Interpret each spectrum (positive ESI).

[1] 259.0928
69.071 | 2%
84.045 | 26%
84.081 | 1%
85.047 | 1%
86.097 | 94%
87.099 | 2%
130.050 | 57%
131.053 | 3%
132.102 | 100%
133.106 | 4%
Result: Composition C10H15N2O6+; not identified further. Likely class: Carboxylic acids and derivatives. RT = 0.3 min.
Assigned peaks: 130.050 C5H8NO3+; 86.097 C5H12N+; 84.045 C4H6NO+

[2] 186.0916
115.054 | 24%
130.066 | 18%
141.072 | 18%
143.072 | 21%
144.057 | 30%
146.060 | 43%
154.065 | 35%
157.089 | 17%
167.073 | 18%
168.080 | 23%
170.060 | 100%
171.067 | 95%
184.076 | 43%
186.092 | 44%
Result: Losses from the precursor: CH4O to 154.065. Small ions: 130.066 C9H8N+, 115.054 C9H7+. Commonly read as 130.066 (indole methylene), though other structures fit. RT = 0.5 min

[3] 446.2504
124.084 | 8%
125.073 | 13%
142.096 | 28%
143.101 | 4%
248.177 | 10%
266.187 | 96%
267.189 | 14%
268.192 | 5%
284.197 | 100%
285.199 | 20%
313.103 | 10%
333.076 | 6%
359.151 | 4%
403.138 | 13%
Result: Losses from the precursor: C6H10O5 to 284.197, C6H12O6 to 266.187. RT = 0.7 min

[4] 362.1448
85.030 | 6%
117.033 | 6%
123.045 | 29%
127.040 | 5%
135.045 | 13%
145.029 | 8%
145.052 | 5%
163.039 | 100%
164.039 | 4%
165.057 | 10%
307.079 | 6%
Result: Ion C15H24NO9+, likely [M+NH4]+ of C15H20O9; structure open. RT = 1.3 min.
Structure candidates for C15H20O9 [M+NH4]+, most likely first: O=C(C=Cc1ccc(O)c(O)c1)OCC(O)C(O)C(O)C(O)CO (in silico) 0.18; none of these 0.82
Assigned peaks: 163.039 C9H7O3+; 145.029 C9H5O2+; 123.045 C7H7O2+; 117.033 C8H5O+

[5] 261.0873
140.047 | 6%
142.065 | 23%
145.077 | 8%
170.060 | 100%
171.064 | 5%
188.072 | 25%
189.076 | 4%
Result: [M+H]+ of C13H12N2O4; best candidate, uncertain: O=C(O)C1Cc2c([nH]c3ccccc23)C(C(=O)O)N1. RT = 1.5 min.
Structure candidates for C13H12N2O4 [M+H]+, most likely first: O=C(O)C1Cc2c([nH]c3ccccc23)C(C(=O)O)N1 0.59; none of these 0.41
Assigned peaks: 188.072 C11H10NO2+ (loss of C2H3NO2); 170.060 C11H8NO+ (loss of C2H5NO3); 142.065 C10H8N+

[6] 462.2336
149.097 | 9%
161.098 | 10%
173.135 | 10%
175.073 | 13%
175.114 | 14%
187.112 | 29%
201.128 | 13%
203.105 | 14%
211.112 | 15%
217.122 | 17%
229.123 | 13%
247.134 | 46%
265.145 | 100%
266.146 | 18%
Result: Ion C21H36NO10+, likely [M+NH4]+ of C21H32O10; structure open. RT = 1.8 min

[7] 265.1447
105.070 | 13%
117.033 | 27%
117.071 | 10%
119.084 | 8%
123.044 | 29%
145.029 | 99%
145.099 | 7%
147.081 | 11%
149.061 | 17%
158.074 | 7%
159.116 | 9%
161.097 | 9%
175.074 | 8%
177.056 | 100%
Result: Ion C15H21O4+, likely [M+H]+ of C15H20O4; structure open. RT = 1.8 min.
Assigned peaks: 177.056 C10H9O3+ (loss of C5H12O); 159.116 C12H15+; 149.061 C9H9O2+; 147.081 C10H11O+; 145.029 C9H5O2+; 123.044 C7H7O2+; 117.033 C8H5O+; 105.070 C8H9+

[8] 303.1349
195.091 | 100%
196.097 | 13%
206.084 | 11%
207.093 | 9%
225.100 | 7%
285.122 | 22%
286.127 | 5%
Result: [M+H]+ of C16H18N2O4; best candidate, uncertain: Aspergillspin B, OCC(O)C(O)CC(O)c1nccc2c1[nH]c1ccccc12. Likely class: Harmala alkaloids. RT = 2.3 min.
Structure candidates for C16H18N2O4 [M+H]+, most likely first: Aspergillspin B, OCC(O)C(O)CC(O)c1nccc2c1[nH]c1ccccc12 0.63; none of these 0.37
Assigned peaks: 207.093 C14H11N2+ (loss of C2H8O4); 206.084 C14H10N2+•; 195.091 C13H11N2+

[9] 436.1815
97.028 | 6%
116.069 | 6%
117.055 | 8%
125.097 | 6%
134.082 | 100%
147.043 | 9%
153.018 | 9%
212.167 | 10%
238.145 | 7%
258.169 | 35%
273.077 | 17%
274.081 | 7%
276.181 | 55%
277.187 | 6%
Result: Tentative composition C18H30NO11+. A better scan would help confirm this. RT = 3.0 min.
Assigned peaks: 276.181 C13H26NO5+; 273.077 C15H13O5+; 258.169 C13H24NO4+; 153.018 C7H5O4+; 125.097 C8H13O+; 117.055 C5H9O3+; 97.028 C5H5O2+

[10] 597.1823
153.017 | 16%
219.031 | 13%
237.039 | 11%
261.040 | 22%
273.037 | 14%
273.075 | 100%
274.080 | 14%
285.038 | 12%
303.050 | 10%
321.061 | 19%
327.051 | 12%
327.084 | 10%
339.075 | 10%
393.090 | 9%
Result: Ion C27H33O15+, likely [M+H]+ of C27H32O15; structure open. RT = 3.0 min.
Assigned peaks: 327.051 C17H11O7+; 321.061 C15H13O8+; 303.050 C15H11O7+; 273.075 C15H13O5+; 261.040 C13H9O6+; 237.039 C11H9O6+; 153.017 C7H5O4+

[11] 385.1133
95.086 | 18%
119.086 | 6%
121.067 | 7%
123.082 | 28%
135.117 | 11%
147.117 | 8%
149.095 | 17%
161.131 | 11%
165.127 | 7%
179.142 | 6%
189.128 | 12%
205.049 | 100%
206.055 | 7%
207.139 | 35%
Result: Tentative composition C17H21O10+. RT = 3.1 min.
Assigned peaks: 207.139 C13H19O2+; 205.049 C11H9O4+; 189.128 C13H17O+; 165.127 C11H17O+; 147.117 C11H15+; 135.117 C10H15+; 123.082 C8H11O+; 119.086 C9H11+; 95.086 C7H11+

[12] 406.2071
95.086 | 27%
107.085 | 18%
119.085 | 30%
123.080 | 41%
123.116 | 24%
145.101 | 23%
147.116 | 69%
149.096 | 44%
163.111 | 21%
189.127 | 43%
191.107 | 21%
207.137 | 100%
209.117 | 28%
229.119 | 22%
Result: Ion C18H32NO9+, likely [M+NH4]+ of C18H28O9; structure open. RT = 3.1 min.
Assigned peaks: 209.117 C12H17O3+; 191.107 C12H15O2+; 189.127 C13H17O+; 163.111 C11H15O+; 149.096 C10H13O+; 147.116 C11H15+; 145.101 C11H13+; 123.080 C8H11O+; 119.085 C9H11+; 107.085 C8H11+; 95.086 C7H11+

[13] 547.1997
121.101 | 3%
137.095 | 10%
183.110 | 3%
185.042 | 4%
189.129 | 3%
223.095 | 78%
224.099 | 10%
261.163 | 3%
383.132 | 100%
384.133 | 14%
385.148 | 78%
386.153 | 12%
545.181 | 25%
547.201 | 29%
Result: Tentative composition C22H36NaO14+. RT = 3.3 min.
Assigned peaks: 547.201 C22H36NaO14+ precursor; 385.148 C16H26NaO9+; 383.132 C16H24NaO9+; 223.095 C10H16NaO4+; 185.042 C6H10NaO5+; 137.095 C7H14NaO+

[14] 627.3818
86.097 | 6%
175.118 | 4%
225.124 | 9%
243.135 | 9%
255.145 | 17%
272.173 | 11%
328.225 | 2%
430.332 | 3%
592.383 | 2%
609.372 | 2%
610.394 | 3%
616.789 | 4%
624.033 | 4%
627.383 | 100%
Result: Ion C28H51N8O8+, likely [M+H]+ of C28H50N8O8; structure open. RT = 3.8 min.
Assigned peaks: 627.383 C28H51N8O8+ precursor; 609.372 C28H49N8O7+ (loss of H2O); 328.225 C17H26N7+; 272.173 C11H22N5O3+; 225.124 C11H17N2O3+; 86.097 C5H12N+

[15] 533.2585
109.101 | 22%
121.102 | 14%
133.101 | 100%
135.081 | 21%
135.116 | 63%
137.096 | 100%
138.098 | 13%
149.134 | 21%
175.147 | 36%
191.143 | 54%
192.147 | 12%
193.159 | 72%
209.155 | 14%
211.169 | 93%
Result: Ion C25H41O12+, likely [M+H]+ of C25H40O12; structure open. Likely class: Fatty Acyls. RT = 3.8 min.
Assigned peaks: 211.169 C13H23O2+; 209.155 C13H21O2+; 193.159 C13H21O+; 191.143 C13H19O+; 149.134 C11H17+; 137.096 C9H13O+; 135.116 C10H15+; 135.081 C9H11O+; 133.101 C10H13+; 121.102 C9H13+; 109.101 C8H13+

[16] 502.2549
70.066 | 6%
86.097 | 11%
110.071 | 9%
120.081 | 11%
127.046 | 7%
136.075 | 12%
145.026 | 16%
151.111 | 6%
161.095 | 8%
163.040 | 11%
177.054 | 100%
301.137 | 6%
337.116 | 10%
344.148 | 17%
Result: Small ions: 120.081 C8H10N+. RT = 3.9 min

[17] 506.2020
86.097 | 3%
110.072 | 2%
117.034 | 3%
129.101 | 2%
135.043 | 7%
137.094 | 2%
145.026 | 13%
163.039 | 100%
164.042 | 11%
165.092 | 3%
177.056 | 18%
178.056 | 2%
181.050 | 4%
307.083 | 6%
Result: [M+NH4]+ of C25H28O10; a weak lead is C=CCc1ccc(OC2OC(COC(=O)C=Cc3ccc(O)c(O)c3)C(O)C(O)C2O)c(OC)c1 or something close to it. RT = 3.9 min.
Structure candidates for C25H28O10 [M+NH4]+, most likely first: C=CCc1ccc(OC2OC(COC(=O)C=Cc3ccc(O)c(O)c3)C(O)C(O)C2O)c(OC)c1 0.40; none of these 0.60
Assigned peaks: 307.083 C15H15O7+; 181.050 C9H9O4+; 163.039 C9H7O3+; 135.043 C8H7O2+

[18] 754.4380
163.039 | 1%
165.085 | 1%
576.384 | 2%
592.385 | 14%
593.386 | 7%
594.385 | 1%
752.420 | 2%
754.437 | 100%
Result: A weak lead: Hex2Cer 25:3;O2, C37H65NO13, [M+Na]+. RT = 3.9 min.
Assigned peaks: 754.437 C37H65NNaO13+ precursor; 592.385 C33H54NO8+; 163.039 C9H7O3+

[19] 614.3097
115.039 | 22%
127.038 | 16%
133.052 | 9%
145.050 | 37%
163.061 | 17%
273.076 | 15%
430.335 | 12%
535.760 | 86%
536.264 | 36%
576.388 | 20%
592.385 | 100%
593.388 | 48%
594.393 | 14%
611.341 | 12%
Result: Losses from the precursor: C6H6 to 536.264. Small ions: 145.050 C6H9O4+, 115.039 C5H7O3+. RT = 3.9 min

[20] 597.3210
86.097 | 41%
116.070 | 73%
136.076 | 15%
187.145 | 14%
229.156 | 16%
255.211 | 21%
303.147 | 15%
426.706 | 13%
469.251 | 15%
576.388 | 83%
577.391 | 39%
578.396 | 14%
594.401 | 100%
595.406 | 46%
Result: Small ions: 136.076 C8H10NO+, 86.097 C5H12N+. Commonly read as 86.097 (leucine or isoleucine immonium), though other structures fit. RT = 4.1 min

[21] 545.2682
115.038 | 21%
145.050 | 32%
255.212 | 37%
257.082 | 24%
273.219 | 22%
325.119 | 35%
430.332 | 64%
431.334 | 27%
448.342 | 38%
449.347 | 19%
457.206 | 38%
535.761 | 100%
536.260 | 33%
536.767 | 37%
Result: No annotation. RT = 4.1 min

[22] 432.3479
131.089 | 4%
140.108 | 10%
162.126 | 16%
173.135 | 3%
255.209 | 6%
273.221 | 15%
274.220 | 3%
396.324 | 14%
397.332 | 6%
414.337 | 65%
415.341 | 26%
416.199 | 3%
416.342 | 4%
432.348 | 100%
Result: [M+H]+ of C27H45NO3; a weak lead is CC1CNC2C(C)C3C(CC4C5CCC6CC(O)CCC6(C)C5CCC43C)OC2(O)C1 or something close to it. Likely class: Steroids and steroid derivatives. A better scan would help confirm this. RT = 4.1 min.
Structure candidates for C27H45NO3 [M+H]+, most likely first: CC1CNC2C(C)C3C(CC4C5CCC6CC(O)CCC6(C)C5CCC43C)OC2(O)C1 0.32; CC1CNC2(CC1O)OC1CC3C4CCC5CC(O)CCC5(C)C4CCC3(C)C1C2C 0.05; Peimine, CC1CCC2N(C1)CC1C3CC4C(CC(O)C5CC(O)CCC54C)C3CCC1C2(C)O 0.03; none of these 0.60
Assigned peaks: 432.348 C27H46NO3+ precursor; 414.337 C27H44NO2+ (loss of H2O); 273.221 C19H29O+; 140.108 C8H14NO+

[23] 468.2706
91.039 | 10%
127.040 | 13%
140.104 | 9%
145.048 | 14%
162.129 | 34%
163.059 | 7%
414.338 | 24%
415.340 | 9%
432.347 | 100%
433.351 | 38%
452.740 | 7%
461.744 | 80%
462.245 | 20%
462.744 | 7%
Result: Small ions: 127.040 C6H7O3+, 91.039 C3H7O3+. RT = 4.1 min

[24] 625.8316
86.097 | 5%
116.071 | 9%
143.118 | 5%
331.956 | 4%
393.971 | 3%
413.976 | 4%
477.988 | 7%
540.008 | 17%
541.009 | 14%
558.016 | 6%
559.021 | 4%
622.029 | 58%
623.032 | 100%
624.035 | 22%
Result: Small ions: 116.071 C5H10NO2+, 86.097 C5H12N+. RT = 4.2 min

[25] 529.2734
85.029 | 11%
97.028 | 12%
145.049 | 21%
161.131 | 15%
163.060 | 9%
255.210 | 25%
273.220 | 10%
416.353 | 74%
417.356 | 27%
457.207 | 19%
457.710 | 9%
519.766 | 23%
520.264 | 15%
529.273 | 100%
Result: Small ions: 163.060 C6H11O5+, 97.028 C5H5O2+, 85.029 C4H5O2+. RT = 4.5 min

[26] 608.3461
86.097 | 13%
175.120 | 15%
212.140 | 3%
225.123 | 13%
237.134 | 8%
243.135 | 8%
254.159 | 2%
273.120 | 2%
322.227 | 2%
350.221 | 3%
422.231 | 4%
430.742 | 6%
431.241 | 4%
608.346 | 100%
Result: Small ions: 86.097 C5H12N+. Commonly read as 86.097 (leucine or isoleucine immonium), though other structures fit. RT = 4.6 min

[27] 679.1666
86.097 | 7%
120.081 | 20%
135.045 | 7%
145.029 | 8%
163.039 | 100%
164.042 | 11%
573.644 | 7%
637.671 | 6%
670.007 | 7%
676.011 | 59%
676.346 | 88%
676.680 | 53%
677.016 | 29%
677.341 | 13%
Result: Small ions: 120.081 C8H10N+, 86.097 C5H12N+. Commonly read as 120.081 (phenylalanine immonium), though other structures fit. RT = 4.6 min

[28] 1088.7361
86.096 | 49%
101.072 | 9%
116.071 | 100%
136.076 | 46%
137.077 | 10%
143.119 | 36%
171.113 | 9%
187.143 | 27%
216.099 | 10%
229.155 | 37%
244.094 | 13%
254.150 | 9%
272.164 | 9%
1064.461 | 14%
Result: Small ions: 171.113 C8H15N2O2+, 136.076 C8H10NO+, 116.071 C5H10NO2+, 101.072 C4H9N2O+, 86.096 C5H12N+. Commonly read as 136.076 (tyrosine immonium), 86.096 (leucine or isoleucine immonium), though other structures fit. RT = 5.4 min

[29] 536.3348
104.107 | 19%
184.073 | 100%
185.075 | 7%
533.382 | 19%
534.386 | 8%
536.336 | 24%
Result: Likely the lipid PC 18:1 (C26H50NO8P, [M+H]+). RT = 6.1 min.
Assigned peaks: 536.336 C26H51NO8P+ precursor; 184.073 C5H15NO4P+; 104.107 C5H14NO+

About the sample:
Source given for the study: food metagenome
MS platform: maXis
Method: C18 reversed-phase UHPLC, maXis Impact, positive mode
Material: tomato
Extract: ethanol
Study: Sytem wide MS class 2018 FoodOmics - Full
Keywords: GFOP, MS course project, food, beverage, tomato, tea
